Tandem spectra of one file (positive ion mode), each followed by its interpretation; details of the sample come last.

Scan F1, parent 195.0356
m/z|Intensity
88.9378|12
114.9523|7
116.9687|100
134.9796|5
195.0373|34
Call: Likely inorganic or metal-containing ion. Observed at 11.5 min.

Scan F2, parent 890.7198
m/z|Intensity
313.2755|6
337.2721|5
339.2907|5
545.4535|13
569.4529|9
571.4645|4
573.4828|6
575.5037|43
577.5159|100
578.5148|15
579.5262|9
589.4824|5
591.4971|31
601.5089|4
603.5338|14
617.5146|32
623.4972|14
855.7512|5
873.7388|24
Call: Composition C57H96NO6+; not identified further. Observed at 9.8 min.

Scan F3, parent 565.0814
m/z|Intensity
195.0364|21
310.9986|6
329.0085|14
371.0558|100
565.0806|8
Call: Ranked ion formulas (unconfirmed): C27H22N2O8PS+, score 0.09. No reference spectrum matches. Observed at 11.2 min.

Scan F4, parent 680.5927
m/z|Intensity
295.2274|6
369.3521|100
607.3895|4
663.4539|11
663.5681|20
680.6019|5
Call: [M+NH4]+ of C45H74O3; a weak lead is CCCc1oc(CCCCCCCCC(=O)OC2CCC3(C)C(=CCC4C3CCC3(C)C(C(C)CCCC(C)C)CCC43)C2)c(C)c1C or something close to it. Likely class: Steroids and steroid derivatives. Observed at 10.1 min.
Annotated peaks: m/z 295.2274 C18H31O3+ | m/z 369.3521 C27H45+ | m/z 663.5681 C45H75O3+ | m/z 680.6019 C45H78NO3+ (precursor)
Possible structures for C45H74O3 [M+NH4]+ (probability): CCCCCc1oc(CCCCCCC(=O)OC2CCC3(C)C(=CCC4C3CCC3(C)C(C(C)CCCC(C)C)CCC43)C2)c(C)c1C (14%) | CCCc1oc(CCCCCCCCC(=O)OC2CCC3(C)C(=CCC4C3CCC3(C)C(C(C)CCCC(C)C)CCC43)C2)c(C)c1C (10%) | none of these (76%)

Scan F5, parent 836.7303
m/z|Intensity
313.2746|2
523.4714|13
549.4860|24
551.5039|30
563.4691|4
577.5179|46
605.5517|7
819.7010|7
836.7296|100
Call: Tentative composition C51H98NO7+. Observed at 9.9 min.
Annotated peaks: m/z 313.2746 C19H37O3+ | m/z 523.4714 C33H63O4+ | m/z 549.4860 C35H65O4+ | m/z 551.5039 C35H67O4+ | m/z 563.4691 C35H63O5+ | m/z 577.5179 C37H69O4+ | m/z 605.5517 C39H73O4+ | m/z 836.7296 C51H98NO7+ (precursor)

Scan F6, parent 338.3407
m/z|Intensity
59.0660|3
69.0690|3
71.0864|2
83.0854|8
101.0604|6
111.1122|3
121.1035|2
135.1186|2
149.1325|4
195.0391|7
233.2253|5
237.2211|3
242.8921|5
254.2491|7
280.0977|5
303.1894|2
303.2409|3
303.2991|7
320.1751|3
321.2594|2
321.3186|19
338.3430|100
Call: Composition C22H44NO+; not identified further. Observed at 11.2 min.

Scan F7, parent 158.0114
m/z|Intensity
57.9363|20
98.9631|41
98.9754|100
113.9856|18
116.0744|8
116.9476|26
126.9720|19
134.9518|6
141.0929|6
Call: Likely inorganic or metal-containing ion. Observed at 9.7 min.

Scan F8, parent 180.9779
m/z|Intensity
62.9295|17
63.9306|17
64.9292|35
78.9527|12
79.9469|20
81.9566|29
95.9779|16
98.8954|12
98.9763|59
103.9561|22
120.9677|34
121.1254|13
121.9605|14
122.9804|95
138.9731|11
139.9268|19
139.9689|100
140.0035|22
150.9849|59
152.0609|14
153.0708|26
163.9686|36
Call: Likely inorganic or metal-containing ion. Observed at 11.4 min.

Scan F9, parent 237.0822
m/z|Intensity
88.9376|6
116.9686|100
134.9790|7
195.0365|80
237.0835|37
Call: Probably not a sample metabolite as such: calcium adduct ion, CaC8H21O3S+. Observed at 11.1 min.

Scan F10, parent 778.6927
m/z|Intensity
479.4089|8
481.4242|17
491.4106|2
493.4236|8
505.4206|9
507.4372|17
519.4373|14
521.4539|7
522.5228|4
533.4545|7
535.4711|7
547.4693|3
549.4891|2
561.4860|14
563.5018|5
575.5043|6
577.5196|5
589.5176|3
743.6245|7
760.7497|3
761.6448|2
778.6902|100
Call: Composition C48H92NO6+; not identified further. Observed at 9.8 min.
Annotated peaks: m/z 479.4089 C30H55O4+ | m/z 481.4242 C30H57O4+ | m/z 491.4106 C31H55O4+ | m/z 493.4236 C31H57O4+ | m/z 522.5228 C34H68NO2+ | m/z 533.4545 C34H61O4+ | m/z 535.4711 C34H63O4+ | m/z 549.4891 C35H65O4+ | m/z 561.4860 C36H65O4+ | m/z 563.5018 C36H67O4+ | m/z 575.5043 C37H67O4+ | m/z 577.5196 C37H69O4+ | m/z 589.5176 C38H69O4+ | m/z 778.6902 C48H92NO6+ (precursor)

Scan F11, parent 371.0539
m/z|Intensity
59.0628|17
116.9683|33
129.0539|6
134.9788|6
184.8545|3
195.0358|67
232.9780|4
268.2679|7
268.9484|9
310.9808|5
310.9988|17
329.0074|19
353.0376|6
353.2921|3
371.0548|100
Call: Likely metal adduct ion. This scan alone may not settle the call. Observed at 11.5 min.

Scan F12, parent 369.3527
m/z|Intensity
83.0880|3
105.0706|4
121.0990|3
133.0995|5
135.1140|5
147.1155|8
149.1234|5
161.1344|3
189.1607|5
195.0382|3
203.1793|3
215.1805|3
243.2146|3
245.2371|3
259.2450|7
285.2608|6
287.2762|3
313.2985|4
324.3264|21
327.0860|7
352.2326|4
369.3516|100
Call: Tentative composition C27H45+. This scan alone may not settle the call. Observed at 9.7 min.

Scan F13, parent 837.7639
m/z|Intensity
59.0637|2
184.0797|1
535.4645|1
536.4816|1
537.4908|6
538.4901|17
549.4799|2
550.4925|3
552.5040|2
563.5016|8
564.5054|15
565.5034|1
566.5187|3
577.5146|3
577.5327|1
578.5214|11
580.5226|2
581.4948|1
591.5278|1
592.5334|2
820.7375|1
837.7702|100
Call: Composition C51H101N2O6+; not identified further. This ion alone may not settle the call. Observed at 10.4 min.

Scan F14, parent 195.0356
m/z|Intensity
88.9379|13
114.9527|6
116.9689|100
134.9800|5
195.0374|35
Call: Likely inorganic or metal-containing ion. Observed at 11.1 min.

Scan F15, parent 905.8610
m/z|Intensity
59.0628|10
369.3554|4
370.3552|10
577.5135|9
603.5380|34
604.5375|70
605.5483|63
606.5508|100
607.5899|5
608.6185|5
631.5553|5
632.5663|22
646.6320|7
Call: Composition C57H113N2O5+; not identified further. This ion alone may not settle the call. Observed at 11.3 min.

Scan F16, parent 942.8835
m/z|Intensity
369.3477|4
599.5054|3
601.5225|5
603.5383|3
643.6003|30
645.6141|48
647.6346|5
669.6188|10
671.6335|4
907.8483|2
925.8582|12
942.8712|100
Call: Tentative composition C61H116NO5+. Observed at 11.3 min.
Annotated peaks: m/z 601.5225 C39H69O4+ | m/z 603.5383 C39H71O4+ | m/z 643.6003 C43H79O3+ | m/z 647.6346 C43H83O3+ | m/z 669.6188 C45H81O3+ | m/z 671.6335 C45H83O3+ | m/z 907.8483 C61H111O4+ | m/z 925.8582 C61H113O5+

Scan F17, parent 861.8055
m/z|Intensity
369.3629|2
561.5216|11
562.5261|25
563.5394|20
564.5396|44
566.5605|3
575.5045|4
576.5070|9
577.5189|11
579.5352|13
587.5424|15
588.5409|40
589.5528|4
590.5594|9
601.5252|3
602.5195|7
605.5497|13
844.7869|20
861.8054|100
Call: Tentative composition C55H106NO5+. The selected precursor is its M+1 isotope peak. Observed at 10.9 min.

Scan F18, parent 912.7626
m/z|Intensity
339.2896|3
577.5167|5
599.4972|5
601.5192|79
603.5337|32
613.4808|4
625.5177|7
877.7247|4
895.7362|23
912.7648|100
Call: Tentative composition C57H102NO7+. Observed at 9.9 min.
Annotated peaks: m/z 339.2896 C21H39O3+ | m/z 577.5167 C37H69O4+ | m/z 601.5192 C39H69O4+ | m/z 603.5337 C39H71O4+ | m/z 613.4808 C39H65O5+ | m/z 625.5177 C41H69O4+ | m/z 877.7247 C57H97O6+ | m/z 895.7362 C57H99O7+ | m/z 912.7648 C57H102NO7+ (precursor)

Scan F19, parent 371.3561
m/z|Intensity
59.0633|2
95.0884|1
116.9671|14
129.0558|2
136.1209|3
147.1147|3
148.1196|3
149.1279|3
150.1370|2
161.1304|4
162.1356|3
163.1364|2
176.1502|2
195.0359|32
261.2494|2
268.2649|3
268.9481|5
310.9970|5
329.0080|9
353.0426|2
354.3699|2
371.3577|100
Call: Fragments with one fitting formula: 149.1279 C6H17N2O2+, 129.0558 C6H9O3+. Formula: undetermined. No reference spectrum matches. Observed at 11.1 min.

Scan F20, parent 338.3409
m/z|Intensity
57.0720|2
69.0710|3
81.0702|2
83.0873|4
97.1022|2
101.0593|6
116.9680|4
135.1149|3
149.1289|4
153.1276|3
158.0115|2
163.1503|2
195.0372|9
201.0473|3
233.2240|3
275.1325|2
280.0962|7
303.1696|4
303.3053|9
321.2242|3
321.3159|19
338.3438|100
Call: Composition C22H44NO+; not identified further. Observed at 11.5 min.

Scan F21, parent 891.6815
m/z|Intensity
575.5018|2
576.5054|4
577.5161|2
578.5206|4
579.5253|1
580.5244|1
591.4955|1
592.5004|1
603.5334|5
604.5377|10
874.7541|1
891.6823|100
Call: Tentative composition C55H96KO6+. Observed at 10.1 min.
Annotated peaks: m/z 575.5018 C37H67O4+ | m/z 576.5054 C39H69K+• | m/z 578.5206 C39H71K+• | m/z 591.4955 C37H67O5+ | m/z 603.5334 C39H71O4+ | m/z 604.5377 C41H73K+• | m/z 891.6823 C55H96KO6+ (precursor)

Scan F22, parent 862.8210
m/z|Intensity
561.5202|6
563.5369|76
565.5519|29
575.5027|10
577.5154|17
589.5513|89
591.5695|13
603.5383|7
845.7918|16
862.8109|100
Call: Composition C55H108NO5+; not identified further. This ion alone may not settle the call. Observed at 11.1 min.

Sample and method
Organism or sample type: Homo sapiens
Method: positive mode
Treatment: before aromatase inhibitor therapy
Material: serum
Time: baseline
Clinical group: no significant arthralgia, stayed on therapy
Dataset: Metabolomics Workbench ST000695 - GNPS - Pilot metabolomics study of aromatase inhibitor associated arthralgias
